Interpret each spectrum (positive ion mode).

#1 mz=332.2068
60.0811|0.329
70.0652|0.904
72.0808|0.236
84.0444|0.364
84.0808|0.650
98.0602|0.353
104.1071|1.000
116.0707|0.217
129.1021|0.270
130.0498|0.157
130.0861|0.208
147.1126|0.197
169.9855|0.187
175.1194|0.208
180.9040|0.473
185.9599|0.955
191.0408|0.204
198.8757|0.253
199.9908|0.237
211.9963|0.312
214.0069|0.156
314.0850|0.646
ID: Ion formula probably C16H30NO6+. This spectrum alone may not be enough to confirm it. Estimated probability 0.64. It comes off at 0.2 min.

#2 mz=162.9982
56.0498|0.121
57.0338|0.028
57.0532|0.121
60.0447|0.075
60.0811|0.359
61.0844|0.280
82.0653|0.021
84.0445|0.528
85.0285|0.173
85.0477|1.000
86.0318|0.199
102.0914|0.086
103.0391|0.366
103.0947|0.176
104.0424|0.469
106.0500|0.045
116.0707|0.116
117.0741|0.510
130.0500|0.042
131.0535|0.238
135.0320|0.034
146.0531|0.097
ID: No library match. Formula: undetermined. It comes off at 0.2 min.

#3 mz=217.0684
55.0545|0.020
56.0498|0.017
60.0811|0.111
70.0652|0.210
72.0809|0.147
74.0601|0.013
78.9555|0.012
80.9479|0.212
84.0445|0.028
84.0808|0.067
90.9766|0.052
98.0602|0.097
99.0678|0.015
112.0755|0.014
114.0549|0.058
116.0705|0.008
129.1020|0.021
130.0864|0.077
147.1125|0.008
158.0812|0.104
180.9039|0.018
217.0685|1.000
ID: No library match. Formula: undetermined. Low-mass fragments fit 114.0549 C5H8NO2+, 112.0755 C6H10NO+, 98.0602 C5H8NO+, 84.0445 C4H6NO+, 74.0601 C3H8NO+, 70.0652 C4H8N+, 56.0498 C3H6N+, 55.0545 C4H7+. Possible markers: 70.0652 (proline immonium). It comes off at 0.3 min.

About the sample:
Sample origin: Mus musculus
Mass spectrometer: Q Exactive
Study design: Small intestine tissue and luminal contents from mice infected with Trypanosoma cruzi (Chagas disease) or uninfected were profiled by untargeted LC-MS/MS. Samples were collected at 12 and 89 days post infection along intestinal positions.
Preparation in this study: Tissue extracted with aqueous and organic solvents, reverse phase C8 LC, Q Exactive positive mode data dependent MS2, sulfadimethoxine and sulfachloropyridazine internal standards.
Sample: setting: ileum; treatment: Trypanosoma cruzi infection; method: C8 reverse phase, positive mode, Q Exactive ddMS2; material: small intestine tissue; health: Chagas disease; time: 89 days post infection; distance from anus: 10 cm
Title: Mice GIMap Small-Intestine Positive
